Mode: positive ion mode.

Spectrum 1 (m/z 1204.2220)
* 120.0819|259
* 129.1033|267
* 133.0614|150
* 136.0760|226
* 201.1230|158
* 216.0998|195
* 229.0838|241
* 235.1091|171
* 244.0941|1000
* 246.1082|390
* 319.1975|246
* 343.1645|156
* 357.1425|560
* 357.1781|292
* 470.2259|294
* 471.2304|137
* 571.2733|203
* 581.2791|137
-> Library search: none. No confident formula. Observed at 7.0 min.

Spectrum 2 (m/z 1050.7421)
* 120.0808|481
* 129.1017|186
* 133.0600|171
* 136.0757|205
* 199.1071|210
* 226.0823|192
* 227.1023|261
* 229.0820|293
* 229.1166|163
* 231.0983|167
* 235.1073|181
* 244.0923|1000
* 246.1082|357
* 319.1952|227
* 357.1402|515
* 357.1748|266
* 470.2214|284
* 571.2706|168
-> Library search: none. No confident formula. Observed at 7.0 min.

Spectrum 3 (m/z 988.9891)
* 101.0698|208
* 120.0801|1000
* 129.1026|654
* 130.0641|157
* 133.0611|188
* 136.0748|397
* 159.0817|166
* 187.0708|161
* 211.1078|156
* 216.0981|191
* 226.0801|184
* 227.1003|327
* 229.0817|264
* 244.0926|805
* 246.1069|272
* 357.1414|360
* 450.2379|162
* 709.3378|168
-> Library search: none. No confident formula. Small ions: 101.0698 C4H9N2O+. Observed at 7.0 min.

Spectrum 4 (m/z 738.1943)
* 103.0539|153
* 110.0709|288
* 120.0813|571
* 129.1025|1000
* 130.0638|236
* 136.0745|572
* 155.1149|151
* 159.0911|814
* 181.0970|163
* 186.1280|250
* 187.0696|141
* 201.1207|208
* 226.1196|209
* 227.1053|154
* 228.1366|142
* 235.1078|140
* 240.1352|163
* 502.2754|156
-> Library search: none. No confident formula. Small ions: 103.0539 C8H7+. Observed at 7.1 min.

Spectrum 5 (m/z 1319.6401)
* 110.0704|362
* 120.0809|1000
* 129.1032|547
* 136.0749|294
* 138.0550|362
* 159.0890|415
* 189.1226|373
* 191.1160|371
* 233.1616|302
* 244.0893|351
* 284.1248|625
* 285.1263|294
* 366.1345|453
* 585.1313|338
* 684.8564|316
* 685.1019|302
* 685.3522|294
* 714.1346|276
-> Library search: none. No confident formula. Observed at 7.1 min.

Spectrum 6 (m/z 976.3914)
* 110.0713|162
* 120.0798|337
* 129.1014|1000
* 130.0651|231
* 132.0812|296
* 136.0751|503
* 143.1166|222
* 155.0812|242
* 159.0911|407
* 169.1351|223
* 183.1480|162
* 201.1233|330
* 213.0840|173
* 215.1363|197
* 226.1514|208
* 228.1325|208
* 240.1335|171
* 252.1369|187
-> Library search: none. No confident formula. Small ions: 159.0911 C10H11N2+, 132.0812 C9H10N+, 130.0651 C9H8N+. Often a marker: 159.0911 (tryptophan immonium), 130.0651 (indole methylene); isomers are possible. Observed at 7.1 min.

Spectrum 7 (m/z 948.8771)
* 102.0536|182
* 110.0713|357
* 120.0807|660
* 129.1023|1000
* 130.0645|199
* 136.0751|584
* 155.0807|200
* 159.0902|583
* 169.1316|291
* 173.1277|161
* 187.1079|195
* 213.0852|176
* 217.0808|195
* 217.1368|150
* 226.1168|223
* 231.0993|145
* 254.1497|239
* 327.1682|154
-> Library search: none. No confident formula. Small ions: 102.0536 C4H8NO2+. Observed at 7.1 min.

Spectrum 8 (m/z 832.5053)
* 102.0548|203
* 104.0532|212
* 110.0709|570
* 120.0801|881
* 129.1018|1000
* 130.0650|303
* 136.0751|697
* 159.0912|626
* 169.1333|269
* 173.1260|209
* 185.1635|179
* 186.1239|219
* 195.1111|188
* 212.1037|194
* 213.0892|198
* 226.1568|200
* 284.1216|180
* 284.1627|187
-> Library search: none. No confident formula. Small ions: 130.0650 C9H8N+, 102.0548 C4H8NO2+. Often a marker: 130.0650 (indole methylene); isomers are possible. Observed at 7.1 min.

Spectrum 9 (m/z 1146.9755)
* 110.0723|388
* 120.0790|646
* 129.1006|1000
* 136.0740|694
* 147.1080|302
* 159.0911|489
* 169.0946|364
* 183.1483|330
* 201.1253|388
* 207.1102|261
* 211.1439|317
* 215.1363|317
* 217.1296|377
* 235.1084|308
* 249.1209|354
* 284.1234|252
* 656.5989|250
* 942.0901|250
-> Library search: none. No confident formula. Small ions: 159.0911 C10H11N2+. Often a marker: 159.0911 (tryptophan immonium); isomers are possible. Observed at 7.2 min.

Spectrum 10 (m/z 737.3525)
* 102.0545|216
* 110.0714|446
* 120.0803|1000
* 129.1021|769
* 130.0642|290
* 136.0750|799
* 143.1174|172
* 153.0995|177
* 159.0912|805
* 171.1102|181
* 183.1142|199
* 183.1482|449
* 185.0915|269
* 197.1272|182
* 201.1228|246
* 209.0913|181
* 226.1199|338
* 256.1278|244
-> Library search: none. No confident formula. Small ions: 102.0545 C4H8NO2+. Observed at 7.2 min.

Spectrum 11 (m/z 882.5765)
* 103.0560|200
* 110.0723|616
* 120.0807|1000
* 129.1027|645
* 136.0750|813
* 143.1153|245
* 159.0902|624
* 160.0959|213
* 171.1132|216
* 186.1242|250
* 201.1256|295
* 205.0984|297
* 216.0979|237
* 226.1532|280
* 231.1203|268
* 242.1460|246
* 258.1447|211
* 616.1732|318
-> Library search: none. No confident formula. Observed at 7.3 min.

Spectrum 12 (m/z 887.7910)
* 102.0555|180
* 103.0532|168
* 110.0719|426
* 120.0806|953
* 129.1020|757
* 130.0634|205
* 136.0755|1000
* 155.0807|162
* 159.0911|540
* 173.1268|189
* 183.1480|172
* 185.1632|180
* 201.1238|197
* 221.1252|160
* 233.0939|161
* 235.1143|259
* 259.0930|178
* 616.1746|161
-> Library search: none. No confident formula. Small ions: 159.0911 C10H11N2+, 102.0555 C4H8NO2+. Often a marker: 159.0911 (tryptophan immonium); isomers are possible. Observed at 7.6 min.

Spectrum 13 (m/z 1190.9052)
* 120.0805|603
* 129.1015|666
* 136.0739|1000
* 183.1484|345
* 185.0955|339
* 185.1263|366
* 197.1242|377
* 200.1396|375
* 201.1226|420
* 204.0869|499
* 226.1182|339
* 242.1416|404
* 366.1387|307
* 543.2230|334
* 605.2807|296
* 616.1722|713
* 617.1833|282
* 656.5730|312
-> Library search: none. No confident formula. Observed at 7.6 min.

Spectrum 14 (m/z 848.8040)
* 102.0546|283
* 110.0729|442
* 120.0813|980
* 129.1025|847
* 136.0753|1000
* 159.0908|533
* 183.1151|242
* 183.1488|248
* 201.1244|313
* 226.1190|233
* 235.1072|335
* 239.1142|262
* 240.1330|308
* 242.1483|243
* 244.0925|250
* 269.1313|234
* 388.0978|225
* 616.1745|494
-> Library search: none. No confident formula. Small ions: 102.0546 C4H8NO2+. Observed at 7.6 min.

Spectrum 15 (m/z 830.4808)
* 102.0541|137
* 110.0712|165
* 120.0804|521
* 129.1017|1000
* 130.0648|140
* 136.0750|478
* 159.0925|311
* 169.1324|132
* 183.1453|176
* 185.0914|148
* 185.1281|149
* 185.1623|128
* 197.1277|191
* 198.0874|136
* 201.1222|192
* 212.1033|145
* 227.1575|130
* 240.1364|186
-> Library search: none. No confident formula. Small ions: 130.0648 C9H8N+, 102.0541 C4H8NO2+. Observed at 7.7 min.

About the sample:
Sample origin: Homo sapiens
MS platform: maXis
Sample: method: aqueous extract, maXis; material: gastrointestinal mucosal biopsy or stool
Project: Human dataset
